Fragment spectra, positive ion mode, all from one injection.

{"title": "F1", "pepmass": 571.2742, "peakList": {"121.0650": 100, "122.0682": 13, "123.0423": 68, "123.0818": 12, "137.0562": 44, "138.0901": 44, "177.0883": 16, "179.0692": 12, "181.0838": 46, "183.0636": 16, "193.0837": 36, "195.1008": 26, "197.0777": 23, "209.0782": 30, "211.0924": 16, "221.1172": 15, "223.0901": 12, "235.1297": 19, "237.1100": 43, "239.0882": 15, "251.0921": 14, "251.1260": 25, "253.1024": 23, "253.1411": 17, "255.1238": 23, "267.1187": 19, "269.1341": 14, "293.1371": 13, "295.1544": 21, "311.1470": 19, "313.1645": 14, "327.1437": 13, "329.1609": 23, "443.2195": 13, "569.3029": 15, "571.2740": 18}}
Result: C26H44NaO12+; most likely C26H44O12 as [M+Na]+. No structure assigned. This scan alone may not settle the call. Confidence 0.70. Eluted at 560 s.

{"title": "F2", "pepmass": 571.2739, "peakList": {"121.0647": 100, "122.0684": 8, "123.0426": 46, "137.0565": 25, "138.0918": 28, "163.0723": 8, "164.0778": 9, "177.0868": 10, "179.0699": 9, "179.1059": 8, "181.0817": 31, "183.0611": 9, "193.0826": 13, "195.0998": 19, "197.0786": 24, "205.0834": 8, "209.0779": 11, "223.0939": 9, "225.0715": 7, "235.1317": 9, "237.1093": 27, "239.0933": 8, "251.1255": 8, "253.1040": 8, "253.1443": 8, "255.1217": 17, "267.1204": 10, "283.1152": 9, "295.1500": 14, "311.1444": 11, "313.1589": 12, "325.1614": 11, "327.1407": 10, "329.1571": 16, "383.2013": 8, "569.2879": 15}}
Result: Ion formula probably C26H44NaO12+. This scan alone may not settle the call. Confidence 0.59. Eluted at 567 s.

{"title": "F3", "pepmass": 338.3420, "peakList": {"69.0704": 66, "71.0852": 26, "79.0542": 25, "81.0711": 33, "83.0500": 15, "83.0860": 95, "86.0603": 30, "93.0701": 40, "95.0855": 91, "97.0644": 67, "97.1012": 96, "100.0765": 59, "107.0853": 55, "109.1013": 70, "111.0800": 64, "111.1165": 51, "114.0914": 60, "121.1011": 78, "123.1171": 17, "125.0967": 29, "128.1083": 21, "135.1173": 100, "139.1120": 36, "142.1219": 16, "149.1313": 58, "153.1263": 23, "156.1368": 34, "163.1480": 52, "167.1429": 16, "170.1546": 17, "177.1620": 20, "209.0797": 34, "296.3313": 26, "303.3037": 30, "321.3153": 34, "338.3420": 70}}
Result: Mass differences fit NH3 to 321.3153, H2O + NH3 to 303.3037, C2H2O to 296.3313. C22H44NO+; most likely C22H43NO as [M+H]+. No structure assigned. Class: Fatty Acyls. Confidence 0.96. Eluted at 573 s.

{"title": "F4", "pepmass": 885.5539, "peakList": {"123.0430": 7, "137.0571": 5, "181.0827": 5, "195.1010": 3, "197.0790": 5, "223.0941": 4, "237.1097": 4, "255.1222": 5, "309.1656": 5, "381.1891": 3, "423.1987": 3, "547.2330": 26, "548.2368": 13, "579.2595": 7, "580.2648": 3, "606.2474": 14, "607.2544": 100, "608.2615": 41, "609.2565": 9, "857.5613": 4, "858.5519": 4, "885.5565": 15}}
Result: C55H73N4O6+; most likely C55H72N4O6 as [M+H]+. No structure assigned. Class: Tetrapyrroles and derivatives. Confidence 0.85. Eluted at 576 s.
Structure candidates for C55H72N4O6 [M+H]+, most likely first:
- C=CC1=C(C)C2=NC1=CC1=NC(=C(CC)C1=CO)C=c1[nH]c3c(c1C)C(=O)C(C(=O)OC)C=3C1=NC(=C2)C(C)C1CCC(=O)OCC=C(C)CCCC(C)CCCC(C)CCCC(C)C 30%
- C=CC1=C(C)C2=NC1=CC1=NC(=CC3=NC4=C(C5=NC(=C2)C(C)C5CCC(=O)OCC=C(C)CCCC(C)CCCC(C)CCCC(C)C)C(O)(C(=O)OC)C(=O)C4=C3C)C(CC)=C1C 7%
- C=CC1=C2C=C3N=C(C=c4[nH]c5c(c4C)C(=O)C(C(=O)OC)C=5C4=NC(=CC(=N2)C1=CO)C(C)C4CCC(=O)OCC=C(C)CCCC(C)CCCC(C)CCCC(C)C)C(CC)=C3C 4%
- other 59%

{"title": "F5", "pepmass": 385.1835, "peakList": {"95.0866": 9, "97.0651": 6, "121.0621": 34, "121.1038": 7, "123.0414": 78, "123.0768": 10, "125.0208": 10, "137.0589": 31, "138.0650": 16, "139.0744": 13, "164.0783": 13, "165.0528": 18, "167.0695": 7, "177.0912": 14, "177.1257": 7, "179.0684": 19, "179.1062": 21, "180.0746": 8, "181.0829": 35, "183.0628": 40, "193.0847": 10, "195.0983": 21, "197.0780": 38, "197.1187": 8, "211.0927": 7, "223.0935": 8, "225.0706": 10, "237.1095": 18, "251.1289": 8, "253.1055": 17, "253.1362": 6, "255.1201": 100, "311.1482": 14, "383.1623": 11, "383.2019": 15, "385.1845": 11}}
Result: Ion formula probably C17H30NaO8+. Confidence 0.60. Eluted at 578 s.

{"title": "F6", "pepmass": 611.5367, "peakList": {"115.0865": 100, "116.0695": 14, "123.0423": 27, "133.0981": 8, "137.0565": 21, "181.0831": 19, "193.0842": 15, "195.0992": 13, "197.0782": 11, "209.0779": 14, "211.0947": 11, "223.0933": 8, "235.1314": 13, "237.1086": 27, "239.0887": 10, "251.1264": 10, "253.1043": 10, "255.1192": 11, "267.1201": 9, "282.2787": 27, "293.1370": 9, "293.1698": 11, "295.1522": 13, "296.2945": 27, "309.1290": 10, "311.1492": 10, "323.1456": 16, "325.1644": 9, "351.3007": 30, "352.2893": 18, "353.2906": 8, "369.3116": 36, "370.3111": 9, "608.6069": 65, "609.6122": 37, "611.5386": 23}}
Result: [M+H]+ of C36H70N2O5; a weak lead is 5-amino-2-(7-nonadecanoyloxydodecanoylamino)pentanoic acid, CCCCCCCCCCCCCCCCCCC(=O)OC(CCCCC)CCCCCC(=O)NC(CCCN)C(=O)O or something close to it. Class: Carboxylic acids and derivatives. Confidence 0.53. Eluted at 581 s.

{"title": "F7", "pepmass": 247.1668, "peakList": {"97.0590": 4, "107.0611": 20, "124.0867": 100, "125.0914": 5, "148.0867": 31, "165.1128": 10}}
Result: Ion formula probably C12H19N6+. Confidence 0.74. Eluted at 581 s.

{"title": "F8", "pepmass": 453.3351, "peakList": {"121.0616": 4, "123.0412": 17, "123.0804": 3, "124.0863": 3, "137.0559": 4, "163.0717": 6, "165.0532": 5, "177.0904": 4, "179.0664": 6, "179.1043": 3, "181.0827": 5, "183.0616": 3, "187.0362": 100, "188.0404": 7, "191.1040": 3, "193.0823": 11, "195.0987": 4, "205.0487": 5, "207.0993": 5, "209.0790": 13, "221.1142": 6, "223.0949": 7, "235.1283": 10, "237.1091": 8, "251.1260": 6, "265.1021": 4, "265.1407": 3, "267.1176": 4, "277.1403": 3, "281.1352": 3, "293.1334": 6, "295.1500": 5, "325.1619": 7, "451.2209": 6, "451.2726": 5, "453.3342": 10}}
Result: Ion formula probably C28H46NaO3+. Confidence 0.59. Eluted at 594 s.
Structure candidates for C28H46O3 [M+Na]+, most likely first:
- Cc1cc(O)c(C=O)c2c1OC(C)(CCCC(C)CCCC(C)CCCC(C)C)CC2 11%
- CC(=CCC1=C(O)C(C)=C(C)C(=O)C1=O)CCCC(C)CCCC(C)CCCC(C)C 6%
- Cc1c(O)cc2c(c1C)OC(C)(CCCC(C)CCCC(C)CCCC(C)C)CC2=O 5%
- CC(=O)c1c(O)ccc2c1OC(C)(CCCC(C)CCCC(C)CCCC(C)C)CC2 5%
- Cc1c(O)cc2c(c1C=O)OC(C)(CCCC(C)CCCC(C)CCCC(C)C)CC2 5%
- other 68%

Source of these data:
Organism: Ceratotherium simum simum
Instrument: maXis
Preparation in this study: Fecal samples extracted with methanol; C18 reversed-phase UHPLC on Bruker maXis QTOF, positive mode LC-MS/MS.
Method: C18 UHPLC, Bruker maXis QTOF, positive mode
Extract: methanol
Material: feces
Title: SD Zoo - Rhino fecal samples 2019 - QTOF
